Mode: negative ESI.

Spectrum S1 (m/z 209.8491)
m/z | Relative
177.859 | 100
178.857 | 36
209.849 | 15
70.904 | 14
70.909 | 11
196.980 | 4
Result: Reads as inorganic or metal-containing ion. This scan alone may not settle the call. (p = 0.78). RT = 1667 s Collision energy 21.5.

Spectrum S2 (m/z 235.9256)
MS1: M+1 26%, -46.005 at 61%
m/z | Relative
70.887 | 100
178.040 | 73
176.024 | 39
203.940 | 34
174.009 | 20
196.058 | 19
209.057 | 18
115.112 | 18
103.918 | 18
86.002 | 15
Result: Reads as inorganic or metal-containing ion. This scan alone may not settle the call. (p = 0.78). RT = 1667 s Collision energy 21.5.

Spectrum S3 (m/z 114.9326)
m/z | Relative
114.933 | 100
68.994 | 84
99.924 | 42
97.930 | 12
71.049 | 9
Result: Reads as inorganic or metal-containing ion. This scan alone may not settle the call. (p = 0.78) The spectrum may be mixed. RT = 1667 s Collision energy 21.5.

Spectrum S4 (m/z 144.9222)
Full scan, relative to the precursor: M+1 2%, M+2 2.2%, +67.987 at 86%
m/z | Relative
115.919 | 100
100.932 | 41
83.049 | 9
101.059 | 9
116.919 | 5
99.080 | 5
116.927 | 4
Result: Reads as inorganic or metal-containing ion. (p = 0.80). RT = 1668 s Collision energy 21.5.

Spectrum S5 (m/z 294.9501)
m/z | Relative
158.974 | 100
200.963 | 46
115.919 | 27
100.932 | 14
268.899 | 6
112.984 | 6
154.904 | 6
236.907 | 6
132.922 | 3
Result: Reads as inorganic or metal-containing ion. (p = 0.80). RT = 1668 s Collision energy 21.5.

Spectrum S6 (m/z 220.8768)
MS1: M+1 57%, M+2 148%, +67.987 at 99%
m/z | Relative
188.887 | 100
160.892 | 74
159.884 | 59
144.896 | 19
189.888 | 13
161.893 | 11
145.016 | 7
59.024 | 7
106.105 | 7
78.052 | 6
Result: Reads as inorganic or metal-containing ion. (p = 0.80). RT = 1668 s Collision energy 21.5.

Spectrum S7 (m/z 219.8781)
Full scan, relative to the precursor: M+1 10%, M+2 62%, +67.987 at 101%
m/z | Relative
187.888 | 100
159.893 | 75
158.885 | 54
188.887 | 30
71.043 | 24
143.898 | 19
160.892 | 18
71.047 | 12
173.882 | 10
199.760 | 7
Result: Reads as inorganic or metal-containing ion. (p = 0.80). RT = 1668 s Collision energy 21.5.

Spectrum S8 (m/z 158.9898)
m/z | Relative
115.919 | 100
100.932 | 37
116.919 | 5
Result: Reads as inorganic or metal-containing ion. (p = 0.80) The spectrum may be mixed. RT = 1668 s Collision energy 21.5.

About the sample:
Source: Solanum lycopersicum
Instrument: Thermo Q Exactive Plus Orbitrap
Material: roots
Strain: Moneymaker
Method: C30 reversed phase, negative mode
Extract: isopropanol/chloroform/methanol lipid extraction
Treatment: hypoxia (48 h waterlogging)
Sample: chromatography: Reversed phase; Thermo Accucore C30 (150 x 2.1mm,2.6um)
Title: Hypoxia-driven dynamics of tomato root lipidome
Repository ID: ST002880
